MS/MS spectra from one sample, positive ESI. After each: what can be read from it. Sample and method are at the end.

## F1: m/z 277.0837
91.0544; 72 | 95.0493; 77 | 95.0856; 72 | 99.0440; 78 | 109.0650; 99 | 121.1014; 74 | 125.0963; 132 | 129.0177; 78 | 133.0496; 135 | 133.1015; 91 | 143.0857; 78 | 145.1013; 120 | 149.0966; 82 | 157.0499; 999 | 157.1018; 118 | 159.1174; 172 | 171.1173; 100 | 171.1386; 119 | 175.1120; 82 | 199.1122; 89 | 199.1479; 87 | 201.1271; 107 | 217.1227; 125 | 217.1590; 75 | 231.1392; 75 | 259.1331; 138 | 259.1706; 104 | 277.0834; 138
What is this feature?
Fragments with one fitting formula: 157.1018 C12H13+, 157.0499 C7H9O4+, 133.0496 C5H9O4+, 125.0963 C8H13O+, 109.0650 C7H9O+. Ranked ion formulas (unconfirmed): C11H18O6P+ 0.33. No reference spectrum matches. RT 7.5 min.

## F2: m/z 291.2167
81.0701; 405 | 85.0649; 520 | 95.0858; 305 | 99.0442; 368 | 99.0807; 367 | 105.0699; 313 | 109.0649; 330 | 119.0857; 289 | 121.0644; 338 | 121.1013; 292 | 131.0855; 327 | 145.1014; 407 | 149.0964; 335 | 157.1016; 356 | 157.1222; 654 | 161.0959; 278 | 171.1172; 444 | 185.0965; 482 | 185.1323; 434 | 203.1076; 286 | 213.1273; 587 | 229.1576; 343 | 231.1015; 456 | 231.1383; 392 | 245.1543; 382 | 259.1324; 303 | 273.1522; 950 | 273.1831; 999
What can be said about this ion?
The ion is C15H31O5+. This scan alone may not settle the call. RT 7.6 min.

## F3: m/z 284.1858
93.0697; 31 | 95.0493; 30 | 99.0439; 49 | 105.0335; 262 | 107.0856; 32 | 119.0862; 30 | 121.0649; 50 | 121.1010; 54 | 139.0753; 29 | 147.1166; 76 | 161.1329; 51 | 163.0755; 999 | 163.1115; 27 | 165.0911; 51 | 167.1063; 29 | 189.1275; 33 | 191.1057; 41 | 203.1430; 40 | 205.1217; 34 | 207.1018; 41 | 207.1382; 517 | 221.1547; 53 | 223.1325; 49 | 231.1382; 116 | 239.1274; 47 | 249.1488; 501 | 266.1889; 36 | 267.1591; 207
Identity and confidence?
Mass differences fit NH3 to 267.1591, H2O + NH3 to 249.1488. Assigned ions: 249.1488 C15H21O3+, 207.1382 C13H19O2+. C15H26NO4+; most likely C15H22O4 as [M+NH4]+. No structure assigned. Estimated probability 0.97. RT 7.4 min.

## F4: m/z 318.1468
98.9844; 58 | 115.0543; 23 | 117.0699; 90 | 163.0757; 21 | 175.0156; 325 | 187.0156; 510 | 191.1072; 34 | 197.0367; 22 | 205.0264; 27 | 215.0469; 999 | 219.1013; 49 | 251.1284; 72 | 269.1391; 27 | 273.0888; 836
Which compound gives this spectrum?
Mass differences fit C2H7N to 273.0888. Ranked ion formulas (unconfirmed): C14H25NO5P+ 0.65. If right, neutral C14H24NO5P, [M+H]+. Assuming C14H25NO5P+: fragments: 273.0888 C12H18O5P+, 215.0469 C9H12O4P+, 187.0156 C7H8O4P+. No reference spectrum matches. RT 7.4 min.

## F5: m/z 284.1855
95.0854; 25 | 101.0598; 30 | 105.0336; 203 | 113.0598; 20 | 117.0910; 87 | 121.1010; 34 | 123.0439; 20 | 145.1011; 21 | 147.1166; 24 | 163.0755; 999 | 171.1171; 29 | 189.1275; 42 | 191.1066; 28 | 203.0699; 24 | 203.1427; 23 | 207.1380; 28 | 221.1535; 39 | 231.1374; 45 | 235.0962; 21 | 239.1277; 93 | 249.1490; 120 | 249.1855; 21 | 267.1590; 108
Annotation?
Mass differences fit NH3 to 267.1590, H2O + NH3 to 249.1490. C15H26NO4+; most likely C15H22O4 as [M+NH4]+. No structure assigned. Much of the strong signal is not assigned to this ion. RT 7.7 min.

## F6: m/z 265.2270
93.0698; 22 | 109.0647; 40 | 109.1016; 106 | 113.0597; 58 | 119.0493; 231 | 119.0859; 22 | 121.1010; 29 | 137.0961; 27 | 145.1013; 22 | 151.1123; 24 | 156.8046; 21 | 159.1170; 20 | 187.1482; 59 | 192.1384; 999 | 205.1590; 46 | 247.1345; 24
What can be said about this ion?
Fragments with one fitting formula: 109.1016 C8H13+. Ranked ion formulas (unconfirmed): C16H29N2O+ 0.27. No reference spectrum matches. RT 7.9 min.

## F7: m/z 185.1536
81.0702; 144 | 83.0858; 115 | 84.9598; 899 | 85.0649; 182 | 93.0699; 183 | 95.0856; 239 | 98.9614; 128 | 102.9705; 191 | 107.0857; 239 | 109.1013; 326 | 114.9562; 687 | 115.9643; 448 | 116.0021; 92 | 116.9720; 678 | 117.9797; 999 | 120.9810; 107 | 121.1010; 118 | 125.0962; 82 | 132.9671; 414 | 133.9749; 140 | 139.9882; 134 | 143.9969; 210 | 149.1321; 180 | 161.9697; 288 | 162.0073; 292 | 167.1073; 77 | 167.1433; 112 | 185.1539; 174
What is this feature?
Mass differences fit H2O to 167.1433, 2 H2O to 149.1321. Peaks explained: 109.1013 C8H13+, 107.0857 C8H11+. C11H21O2+; most likely C11H20O2 as [M+H]+. No structure assigned. Much of the strong signal is not assigned to this ion. RT 7.9 min.

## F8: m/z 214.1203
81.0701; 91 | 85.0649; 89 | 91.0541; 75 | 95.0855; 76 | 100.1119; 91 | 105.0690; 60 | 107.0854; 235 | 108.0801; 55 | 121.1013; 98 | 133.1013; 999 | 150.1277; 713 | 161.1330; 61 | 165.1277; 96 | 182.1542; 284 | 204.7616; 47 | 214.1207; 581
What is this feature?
Ion formula probably C12H17NNaO+. This scan alone may not settle the call. Estimated probability 0.79. RT 8.2 min.

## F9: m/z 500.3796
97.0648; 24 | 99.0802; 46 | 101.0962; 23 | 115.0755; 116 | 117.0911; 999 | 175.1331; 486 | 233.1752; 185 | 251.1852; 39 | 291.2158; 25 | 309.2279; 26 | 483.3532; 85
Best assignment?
[M+NH4]+ of C24H50O9, probably PPG (8), CC(O)COC(C)COC(C)COC(C)COC(C)COC(C)COC(C)COC(C)CO. Likely class: Organooxygen compounds. Estimated probability 0.77. RT 7.8 min.
Possible structures for C24H50O9 [M+NH4]+ (probability): PPG (8), CC(O)COC(C)COC(C)COC(C)COC(C)COC(C)COC(C)COC(C)CO, p=0.77; OCCCOCCCOCCCOCCCOCCCOCCCOCCCOCCCO, p=0.05; CC(O)COC(C)COC(C)COC(C)COCC(C)OCC(C)OCC(C)OCC(C)O, p=0.04; not listed, p=0.14

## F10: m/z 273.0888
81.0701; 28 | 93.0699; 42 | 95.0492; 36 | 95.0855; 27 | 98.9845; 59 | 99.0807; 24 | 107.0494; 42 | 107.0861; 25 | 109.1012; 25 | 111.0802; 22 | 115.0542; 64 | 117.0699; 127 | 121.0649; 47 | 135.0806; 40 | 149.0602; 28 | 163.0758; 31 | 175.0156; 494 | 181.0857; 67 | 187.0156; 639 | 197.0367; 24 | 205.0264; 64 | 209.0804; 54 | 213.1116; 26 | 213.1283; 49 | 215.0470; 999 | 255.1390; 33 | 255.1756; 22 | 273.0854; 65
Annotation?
Fragments: 215.0470 C9H12O4P+, 187.0156 C7H8O4P+. Ion formula probably C12H18O5P+. Estimated probability 0.78. RT 7.6 min.

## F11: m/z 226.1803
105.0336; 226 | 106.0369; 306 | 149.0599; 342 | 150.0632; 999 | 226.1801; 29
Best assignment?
The ion is C13H24NO2+. This scan alone may not settle the call. Much of the strong signal is not assigned to this ion. RT 7.6 min.

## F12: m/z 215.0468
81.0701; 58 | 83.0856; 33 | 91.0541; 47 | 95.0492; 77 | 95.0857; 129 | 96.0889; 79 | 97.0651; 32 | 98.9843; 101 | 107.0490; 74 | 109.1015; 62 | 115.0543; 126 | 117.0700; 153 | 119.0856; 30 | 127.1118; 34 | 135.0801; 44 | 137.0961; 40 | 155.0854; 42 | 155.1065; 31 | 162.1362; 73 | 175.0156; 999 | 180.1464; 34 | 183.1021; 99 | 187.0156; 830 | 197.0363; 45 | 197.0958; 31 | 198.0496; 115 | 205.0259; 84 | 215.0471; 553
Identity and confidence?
Mass differences fit C2H4 to 187.0156, H3PO4 to 117.0700. C9H12O4P+; most likely C9H11O4P as [M+H]+. No structure assigned. Estimated probability 0.89. RT 7.4 min.

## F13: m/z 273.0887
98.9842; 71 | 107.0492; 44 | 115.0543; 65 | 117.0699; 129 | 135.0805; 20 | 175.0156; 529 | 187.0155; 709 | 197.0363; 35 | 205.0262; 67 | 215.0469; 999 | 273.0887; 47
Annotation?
Ion formula probably C12H18O5P+. Estimated probability 0.78. RT 7.5 min.

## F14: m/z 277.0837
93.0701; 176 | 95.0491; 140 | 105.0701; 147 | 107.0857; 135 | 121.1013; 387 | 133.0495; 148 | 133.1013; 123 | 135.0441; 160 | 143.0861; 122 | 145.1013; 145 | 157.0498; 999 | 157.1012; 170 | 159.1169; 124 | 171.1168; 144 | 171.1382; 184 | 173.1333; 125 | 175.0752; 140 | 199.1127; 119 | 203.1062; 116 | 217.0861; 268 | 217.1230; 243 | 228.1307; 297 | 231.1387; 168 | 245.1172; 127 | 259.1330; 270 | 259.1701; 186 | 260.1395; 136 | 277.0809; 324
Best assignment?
C13H18KO4+; most likely C13H18O4 as [M+K]+. No structure assigned. This ion alone may not settle the call. Estimated probability 0.78. RT 7.6 min.

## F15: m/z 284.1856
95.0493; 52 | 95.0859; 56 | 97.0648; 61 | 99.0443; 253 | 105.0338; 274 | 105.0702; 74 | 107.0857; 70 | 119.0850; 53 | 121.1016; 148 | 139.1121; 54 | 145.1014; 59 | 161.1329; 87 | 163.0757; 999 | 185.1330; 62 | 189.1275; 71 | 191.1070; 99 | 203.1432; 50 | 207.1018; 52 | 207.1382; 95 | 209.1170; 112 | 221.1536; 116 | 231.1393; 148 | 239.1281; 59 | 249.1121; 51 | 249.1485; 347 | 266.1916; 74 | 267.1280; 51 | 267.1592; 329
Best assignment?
Mass differences fit NH3 to 267.1592, H2O + NH3 to 249.1485. Peaks explained: 267.1592 C15H23O4+, 249.1485 C15H21O3+, 105.0338 C7H5O+, 99.0443 C5H7O2+. C15H26NO4+; most likely C15H22O4 as [M+NH4]+. No structure assigned. Estimated probability 0.95. RT 7.5 min.

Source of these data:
Source given for the study: environmental samples
Mass spectrometer: Q Exactive
Study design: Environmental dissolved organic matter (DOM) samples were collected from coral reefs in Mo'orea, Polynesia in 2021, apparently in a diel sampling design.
Material: reef water dissolved organic matter
Setting: coral reef
Title: Moorea2021 Diel PearlJam Recharge
Tags: Coral reefs, DOM
Accession: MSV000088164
